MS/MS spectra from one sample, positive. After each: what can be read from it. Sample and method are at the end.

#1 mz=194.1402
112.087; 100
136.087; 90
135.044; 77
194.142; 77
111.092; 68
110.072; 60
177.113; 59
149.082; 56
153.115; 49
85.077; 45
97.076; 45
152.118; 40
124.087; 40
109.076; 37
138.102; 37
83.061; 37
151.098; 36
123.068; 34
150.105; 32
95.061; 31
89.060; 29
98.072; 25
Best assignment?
Mass differences fit NH3 to 177.113, C2H7N to 149.082. By mass alone: 152.118 C8H14N3+, 149.082 C7H9N4+, 138.102 C7H12N3+, 136.087 C7H10N3+, 111.092 C6H11N2+, 109.076 C6H9N2+, 97.076 C5H9N2+, 95.061 C5H7N2+, 89.060 C4H9O2+, 85.077 C4H9N2+, 83.061 C4H7N2+. Possible markers: 89.060 (polyethylene glycol unit). Retention 7.2 min.

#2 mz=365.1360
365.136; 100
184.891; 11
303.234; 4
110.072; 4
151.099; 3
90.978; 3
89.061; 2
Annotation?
Ion formula probably C20H22NaO5+. A better scan would help confirm this. Retention 7.2 min.

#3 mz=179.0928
137.082; 100 (C6H9N4+)
138.102; 28
95.061; 23 (C5H7N2+)
110.072; 23 (C5H8N3+)
136.087; 23 (C7H10N3+)
179.093; 22 (C8H11N4O+ precursor)
97.076; 18 (C5H9N2+)
112.087; 17 (C5H10N3+)
116.972; 13
139.098; 13
122.072; 12 (C6H8N3+)
162.102; 11
111.092; 11 (C6H11N2+)
96.056; 9 (C4H6N3+)
139.061; 9 (C5H7N4O+)
137.106; 8
161.082; 8 (C8H9N4+)
119.049; 8
138.067; 7 (C6H8N3O+)
81.045; 7 (C4H5N2+)
120.056; 7 (C6H6N3+)
121.076; 7 (C7H9N2+)
What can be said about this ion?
C8H11N4O+; most likely C8H10N4O as [M+H]+. No structure assigned. Estimated probability 0.83. Retention 7.3 min.

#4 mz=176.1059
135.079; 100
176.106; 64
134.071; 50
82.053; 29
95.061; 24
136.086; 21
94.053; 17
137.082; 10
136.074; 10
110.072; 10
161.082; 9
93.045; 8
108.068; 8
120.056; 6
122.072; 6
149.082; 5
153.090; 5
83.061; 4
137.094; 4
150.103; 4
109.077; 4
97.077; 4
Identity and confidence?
Ion formula probably C11H14NO+. A better scan would help confirm this. Retention 7.3 min.

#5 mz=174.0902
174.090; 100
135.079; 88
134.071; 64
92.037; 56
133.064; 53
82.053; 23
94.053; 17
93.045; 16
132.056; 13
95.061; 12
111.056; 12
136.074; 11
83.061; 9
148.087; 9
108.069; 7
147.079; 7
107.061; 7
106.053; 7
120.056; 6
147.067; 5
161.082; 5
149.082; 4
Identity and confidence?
By mass alone: 161.082 C8H9N4+, 147.067 C7H7N4+, 134.071 C7H8N3+, 132.056 C7H6N3+, 120.056 C6H6N3+, 107.061 C6H7N2+. Retention 7.3 min.

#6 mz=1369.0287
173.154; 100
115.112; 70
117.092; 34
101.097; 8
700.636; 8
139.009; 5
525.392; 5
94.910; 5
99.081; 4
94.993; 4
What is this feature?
By mass alone: 173.154 C10H21O2+, 117.092 C6H13O2+, 115.112 C7H15O+. Retention 7.3 min.

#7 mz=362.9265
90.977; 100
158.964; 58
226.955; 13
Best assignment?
Probably not a sample metabolite as such: salt cluster ion, C5H5O10Na6+. Estimated probability 0.94. Retention 7.4 min.

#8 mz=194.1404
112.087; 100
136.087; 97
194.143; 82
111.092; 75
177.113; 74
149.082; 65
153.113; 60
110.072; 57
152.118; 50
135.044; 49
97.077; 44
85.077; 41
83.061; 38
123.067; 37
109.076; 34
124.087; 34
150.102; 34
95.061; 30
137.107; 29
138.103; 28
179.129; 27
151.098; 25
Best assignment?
Mass differences fit NH3 to 177.113, C2H7N to 149.082. Ranked ion formulas (unconfirmed): C9H16N5+ (95% of fragment height). Top candidate: [M+H]+ of C9H15N5. If C9H16N5+: main product ions: 153.113 C7H13N4+, 152.118 C8H14N3+, 151.098 C7H11N4+, 150.102 C8H12N3+, 149.082 C7H9N4+, 138.103 C7H12N3+, 137.107 C8H13N2+, 136.087 C7H10N3+, 124.087 C6H10N3+, 112.087 C5H10N3+, 111.092 C6H11N2+, 110.072 C5H8N3+, 109.076 C6H9N2+, 97.077 C5H9N2+, 95.061 C5H7N2+, 85.077 C4H9N2+, 83.061 C4H7N2+. Retention 7.4 min.

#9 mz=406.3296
406.329; 100 (C23H45NNaO3+ precursor)
360.323; 71 (C22H43NNaO+)
361.333; 24
135.004; 23
269.042; 12
255.061; 10
322.704; 6
167.083; 5
200.009; 5
177.118; 5
Best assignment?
C23H45NNaO3+; most likely C23H45NO3 as [M+Na]+. No structure assigned. A better scan would help confirm this. Estimated probability 0.71. Retention 7.4 min.
Chance of each structure for C23H45NO3 [M+Na]+: Serinolamide A, CCCCCCCCCCCCCC=CCCC(=O)N(C)C(CO)COC: 26% | 11-(dodecanoylamino)undecanoic acid, CCCCCCCCCCCC(=O)NCCCCCCCCCCC(=O)O: 3% | none of these: 71%

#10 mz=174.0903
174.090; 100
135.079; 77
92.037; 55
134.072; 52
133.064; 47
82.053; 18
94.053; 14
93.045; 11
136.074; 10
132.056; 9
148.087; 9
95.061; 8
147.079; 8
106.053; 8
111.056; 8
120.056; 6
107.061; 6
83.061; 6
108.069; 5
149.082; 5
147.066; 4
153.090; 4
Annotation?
Mass differences fit HCN to 147.079. By mass alone: 147.066 C7H7N4+, 134.072 C7H8N3+, 132.056 C7H6N3+, 120.056 C6H6N3+, 107.061 C6H7N2+. Retention 7.4 min.

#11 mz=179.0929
137.082; 100 (C6H9N4+)
138.102; 27
95.061; 25 (C5H7N2+)
136.087; 22 (C7H10N3+)
179.093; 21 (C8H11N4O+ precursor)
110.072; 20 (C5H8N3+)
112.087; 16 (C5H10N3+)
139.098; 15
97.076; 15 (C5H9N2+)
116.972; 14
122.071; 12 (C6H8N3+)
162.102; 11
111.092; 10 (C6H11N2+)
139.061; 9 (C5H7N4O+)
96.056; 8 (C4H6N3+)
161.082; 8 (C8H9N4+)
121.076; 8 (C7H9N2+)
109.076; 8 (C6H9N2+)
120.056; 7 (C6H6N3+)
137.106; 7
81.045; 7 (C4H5N2+)
163.097; 7
Identity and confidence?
C8H11N4O+; most likely C8H10N4O as [M+H]+. No structure assigned. Estimated probability 0.83. Retention 7.4 min.

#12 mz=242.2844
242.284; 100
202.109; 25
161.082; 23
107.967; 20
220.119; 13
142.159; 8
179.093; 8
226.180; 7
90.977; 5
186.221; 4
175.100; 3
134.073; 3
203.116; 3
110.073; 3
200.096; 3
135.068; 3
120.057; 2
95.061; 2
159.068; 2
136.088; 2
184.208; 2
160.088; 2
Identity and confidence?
Ion formula probably C16H36N+. Retention 7.4 min.

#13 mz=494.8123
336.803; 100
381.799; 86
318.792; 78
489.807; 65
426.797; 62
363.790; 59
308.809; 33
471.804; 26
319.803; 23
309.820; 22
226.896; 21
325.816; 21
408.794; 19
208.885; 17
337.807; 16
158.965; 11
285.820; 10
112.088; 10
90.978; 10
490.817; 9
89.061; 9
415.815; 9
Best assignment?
Reads as inorganic or metal-containing ion. Estimated probability 0.80. Retention 7.4 min.

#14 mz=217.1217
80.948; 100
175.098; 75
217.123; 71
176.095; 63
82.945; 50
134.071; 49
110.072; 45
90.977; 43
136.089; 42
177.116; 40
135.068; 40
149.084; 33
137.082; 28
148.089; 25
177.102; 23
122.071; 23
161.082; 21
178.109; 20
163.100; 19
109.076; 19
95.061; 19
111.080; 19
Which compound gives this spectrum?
By mass alone: 122.071 C6H8N3+, 109.076 C6H9N2+, 95.061 C5H7N2+. Retention 7.5 min.

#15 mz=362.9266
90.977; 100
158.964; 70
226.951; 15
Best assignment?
Probably not a sample metabolite as such: salt cluster ion, C5H5O10Na6+. Estimated probability 0.94. Retention 7.5 min.

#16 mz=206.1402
206.140; 100 (C10H16N5+ precursor)
137.082; 83 (C6H9N4+)
165.113; 78 (C8H13N4+)
115.964; 77
124.087; 52 (C6H10N3+)
148.087; 52 (C8H10N3+)
164.095; 51
189.113; 50 (C10H13N4+)
112.087; 42 (C5H10N3+)
110.072; 42 (C5H8N3+)
163.100; 40
164.120; 38
161.082; 37 (C8H9N4+)
122.072; 37 (C6H8N3+)
97.076; 36 (C5H9N2+)
109.076; 35 (C6H9N2+)
150.104; 33
179.093; 31
95.061; 31 (C5H7N2+)
123.092; 30
133.975; 26
111.093; 26
Annotation?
Ion formula probably C10H16N5+. Estimated probability 0.68. Retention 7.5 min.

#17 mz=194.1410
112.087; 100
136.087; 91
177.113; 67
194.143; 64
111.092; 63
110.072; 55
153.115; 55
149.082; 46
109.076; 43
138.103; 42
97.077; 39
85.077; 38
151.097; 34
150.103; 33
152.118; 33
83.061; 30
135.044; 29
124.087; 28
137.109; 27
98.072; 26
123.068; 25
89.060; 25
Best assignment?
By mass alone: 152.118 C8H14N3+, 150.103 C8H12N3+, 138.103 C7H12N3+, 136.087 C7H10N3+, 124.087 C6H10N3+, 111.092 C6H11N2+, 109.076 C6H9N2+, 97.077 C5H9N2+, 89.060 C4H9O2+, 85.077 C4H9N2+, 83.061 C4H7N2+. Possible markers: 89.060 (polyethylene glycol unit). Retention 7.5 min.

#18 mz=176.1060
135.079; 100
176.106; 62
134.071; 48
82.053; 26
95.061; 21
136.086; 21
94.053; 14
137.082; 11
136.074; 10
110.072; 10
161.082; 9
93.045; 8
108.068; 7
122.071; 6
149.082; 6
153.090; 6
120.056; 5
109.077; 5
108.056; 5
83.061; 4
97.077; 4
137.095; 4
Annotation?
Ion formula probably C11H14NO+. A better scan would help confirm this. Retention 7.5 min.

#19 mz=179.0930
137.082; 100 (C6H9N4+)
95.061; 25 (C5H7N2+)
179.093; 25 (C8H11N4O+ precursor)
136.087; 23 (C7H10N3+)
138.102; 23
110.072; 20 (C5H8N3+)
112.087; 14 (C5H10N3+)
97.076; 13 (C5H9N2+)
116.972; 12
162.102; 11
111.092; 11 (C6H11N2+)
139.098; 11
122.072; 10 (C6H8N3+)
161.082; 8 (C8H9N4+)
139.061; 8 (C5H7N4O+)
96.056; 7 (C4H6N3+)
81.045; 7 (C4H5N2+)
137.106; 7
138.086; 7
109.076; 7 (C6H9N2+)
138.066; 7 (C6H8N3O+)
121.076; 6 (C7H9N2+)
What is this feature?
C8H11N4O+; most likely C8H10N4O as [M+H]+. No structure assigned. Estimated probability 0.83. Retention 7.5 min.

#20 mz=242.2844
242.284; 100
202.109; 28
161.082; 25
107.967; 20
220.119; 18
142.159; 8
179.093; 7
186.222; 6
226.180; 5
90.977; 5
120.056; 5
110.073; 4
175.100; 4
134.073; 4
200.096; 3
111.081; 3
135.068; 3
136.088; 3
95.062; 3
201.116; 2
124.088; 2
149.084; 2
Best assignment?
Ion formula probably C16H36N+. Retention 7.5 min.

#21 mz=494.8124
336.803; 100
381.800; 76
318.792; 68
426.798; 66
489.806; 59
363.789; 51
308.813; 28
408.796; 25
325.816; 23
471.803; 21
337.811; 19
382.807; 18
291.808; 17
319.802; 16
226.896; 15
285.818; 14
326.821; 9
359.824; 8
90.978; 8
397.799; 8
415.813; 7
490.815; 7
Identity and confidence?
Reads as inorganic or metal-containing ion. Estimated probability 0.80. Retention 7.5 min.

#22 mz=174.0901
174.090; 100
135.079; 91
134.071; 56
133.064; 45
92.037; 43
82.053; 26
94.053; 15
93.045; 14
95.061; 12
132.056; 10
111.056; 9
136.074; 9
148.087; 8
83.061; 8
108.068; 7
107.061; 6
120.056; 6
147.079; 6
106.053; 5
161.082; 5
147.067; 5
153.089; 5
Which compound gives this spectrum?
By mass alone: 147.067 C7H7N4+, 134.071 C7H8N3+, 132.056 C7H6N3+, 120.056 C6H6N3+, 107.061 C6H7N2+. Retention 7.5 min.

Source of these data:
Listed for the study as a whole: Homo sapiens, environmental samples
MS platform: Orbitrap (Q-Exactive)
Preparation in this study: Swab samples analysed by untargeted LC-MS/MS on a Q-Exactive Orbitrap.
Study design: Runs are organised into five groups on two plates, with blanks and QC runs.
Material: swab
Accession: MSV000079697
